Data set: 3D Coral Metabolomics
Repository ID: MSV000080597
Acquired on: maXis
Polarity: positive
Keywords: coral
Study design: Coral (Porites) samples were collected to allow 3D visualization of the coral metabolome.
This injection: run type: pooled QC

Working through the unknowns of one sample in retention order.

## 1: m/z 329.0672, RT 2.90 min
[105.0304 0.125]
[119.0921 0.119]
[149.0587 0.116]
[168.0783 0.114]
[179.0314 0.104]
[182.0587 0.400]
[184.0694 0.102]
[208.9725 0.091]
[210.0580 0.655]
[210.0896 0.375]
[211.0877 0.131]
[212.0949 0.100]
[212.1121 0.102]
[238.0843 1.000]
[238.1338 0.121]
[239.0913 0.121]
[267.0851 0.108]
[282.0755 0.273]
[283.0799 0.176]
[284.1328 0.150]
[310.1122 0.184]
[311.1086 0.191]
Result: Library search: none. No formula scored well.

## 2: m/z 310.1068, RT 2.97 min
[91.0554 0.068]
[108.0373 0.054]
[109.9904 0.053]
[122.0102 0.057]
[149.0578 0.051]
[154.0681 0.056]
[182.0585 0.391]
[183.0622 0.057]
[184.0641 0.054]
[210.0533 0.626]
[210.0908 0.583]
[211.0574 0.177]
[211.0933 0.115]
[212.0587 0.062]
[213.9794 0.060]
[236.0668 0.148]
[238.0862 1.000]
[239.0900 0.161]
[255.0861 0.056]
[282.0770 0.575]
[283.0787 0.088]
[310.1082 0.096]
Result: Tentative composition C18H16NO4+.
Peak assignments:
m/z 310.1082 C18H16NO4+ precursor
m/z 282.0770 C16H12NO4+
m/z 238.0862 C15H12NO2+
m/z 210.0908 C14H12NO+
m/z 210.0533 C13H8NO2+
m/z 91.0554 C7H7+

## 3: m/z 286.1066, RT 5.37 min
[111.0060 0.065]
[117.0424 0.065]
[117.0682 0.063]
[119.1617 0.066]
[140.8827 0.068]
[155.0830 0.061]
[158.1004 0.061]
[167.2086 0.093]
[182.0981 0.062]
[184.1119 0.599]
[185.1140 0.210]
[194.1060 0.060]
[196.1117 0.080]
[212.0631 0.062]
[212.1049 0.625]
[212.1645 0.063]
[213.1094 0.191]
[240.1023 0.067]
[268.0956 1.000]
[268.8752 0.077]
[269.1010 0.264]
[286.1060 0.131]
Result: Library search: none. No formula scored well. Losses from the precursor: H2O to 268.0956, C2H2O3 to 212.1049.

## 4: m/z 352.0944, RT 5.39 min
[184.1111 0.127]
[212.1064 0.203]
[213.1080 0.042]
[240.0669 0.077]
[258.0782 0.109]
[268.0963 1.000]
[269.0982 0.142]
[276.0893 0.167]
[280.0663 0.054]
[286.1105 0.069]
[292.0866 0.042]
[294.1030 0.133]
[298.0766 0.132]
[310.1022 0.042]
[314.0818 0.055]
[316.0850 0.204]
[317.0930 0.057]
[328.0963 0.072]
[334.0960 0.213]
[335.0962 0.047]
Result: Likely Coumarin 314, CCOC(=O)c1cc2cc3c4c(c2oc1=O)CCCN4CCC3 (C18H19NO4, [M+K]+). Likely class: Coumarins and derivatives.
Peak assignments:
m/z 268.0963 C16H14NO3+ (piece *C(=O)c1cc2cc3c4c(c2oc1=O)CCCN4CCC3)
m/z 258.0782 C14H12NO4+
m/z 240.0669 C14H10NO3+
m/z 212.1064 C14H14NO+
Possible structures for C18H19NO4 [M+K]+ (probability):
Coumarin 314, CCOC(=O)c1cc2cc3c4c(c2oc1=O)CCCN4CCC3, p=0.81
something else, p=0.19

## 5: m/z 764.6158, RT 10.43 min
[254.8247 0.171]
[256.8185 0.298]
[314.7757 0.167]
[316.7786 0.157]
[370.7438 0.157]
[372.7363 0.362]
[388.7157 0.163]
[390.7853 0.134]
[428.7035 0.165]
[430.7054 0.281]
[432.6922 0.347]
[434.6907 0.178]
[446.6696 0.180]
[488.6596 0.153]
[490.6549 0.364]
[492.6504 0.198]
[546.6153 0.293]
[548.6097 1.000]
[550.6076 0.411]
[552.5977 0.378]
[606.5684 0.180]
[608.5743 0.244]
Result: Tentative composition C42H87NO8P+. Much of the strong signal is not assigned to this ion.

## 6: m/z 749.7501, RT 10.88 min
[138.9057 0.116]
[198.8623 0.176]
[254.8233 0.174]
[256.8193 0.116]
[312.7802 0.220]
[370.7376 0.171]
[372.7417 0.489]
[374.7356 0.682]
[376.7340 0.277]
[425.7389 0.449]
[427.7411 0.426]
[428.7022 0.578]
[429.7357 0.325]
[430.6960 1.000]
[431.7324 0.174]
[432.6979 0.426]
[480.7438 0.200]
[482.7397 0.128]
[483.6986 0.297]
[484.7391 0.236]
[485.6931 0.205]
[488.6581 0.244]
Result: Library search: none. No formula scored well.

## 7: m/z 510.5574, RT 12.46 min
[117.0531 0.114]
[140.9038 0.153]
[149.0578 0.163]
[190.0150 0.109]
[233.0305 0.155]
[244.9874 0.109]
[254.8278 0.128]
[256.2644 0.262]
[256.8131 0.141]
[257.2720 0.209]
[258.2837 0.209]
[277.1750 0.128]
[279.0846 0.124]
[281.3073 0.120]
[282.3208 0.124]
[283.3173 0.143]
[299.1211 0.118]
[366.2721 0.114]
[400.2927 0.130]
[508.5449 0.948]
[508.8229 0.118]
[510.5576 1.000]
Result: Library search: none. Tentative formulas, best first: C34H72NO+ (32% of fragment height).

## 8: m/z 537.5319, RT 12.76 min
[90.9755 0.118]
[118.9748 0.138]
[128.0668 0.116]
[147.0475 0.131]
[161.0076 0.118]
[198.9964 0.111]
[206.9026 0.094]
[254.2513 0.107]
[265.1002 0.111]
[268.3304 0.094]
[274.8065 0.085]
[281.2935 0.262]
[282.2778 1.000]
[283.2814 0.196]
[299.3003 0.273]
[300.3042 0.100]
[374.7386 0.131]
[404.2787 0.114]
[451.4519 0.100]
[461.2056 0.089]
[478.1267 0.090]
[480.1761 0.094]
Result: Tentative composition C34H69N2O2+.
